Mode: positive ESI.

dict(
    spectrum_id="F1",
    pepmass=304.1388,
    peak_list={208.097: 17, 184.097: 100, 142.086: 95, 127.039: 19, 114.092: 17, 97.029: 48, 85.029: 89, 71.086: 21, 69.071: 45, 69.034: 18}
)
Neutral losses: C6H10O5 to 142.086. Ion C13H22NO7+, likely [M+H]+ of C13H21NO7; structure open. Estimated probability 0.81. Collision energy 27.5.

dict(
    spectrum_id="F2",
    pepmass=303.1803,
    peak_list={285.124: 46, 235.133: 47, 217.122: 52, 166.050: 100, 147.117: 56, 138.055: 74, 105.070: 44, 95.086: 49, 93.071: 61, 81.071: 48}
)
Ion C15H27O6+, likely [M+H]+ of C15H26O6; structure open. Estimated probability 0.96. Collision energy 27.5.

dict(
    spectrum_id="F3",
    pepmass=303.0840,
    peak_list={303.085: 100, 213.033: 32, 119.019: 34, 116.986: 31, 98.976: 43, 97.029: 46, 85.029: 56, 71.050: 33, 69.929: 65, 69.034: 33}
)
By mass alone: 97.029 C5H5O2+, 85.029 C4H5O2+. No formula scored well. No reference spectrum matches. Collision energy 27.5.

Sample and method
Species named by the depositors: Taraxacum mongolicum
Acquired on: Q Exactive
Data set: Reference metabolome of Taraxacum mongolicum, several tissues, redundant spectra removed
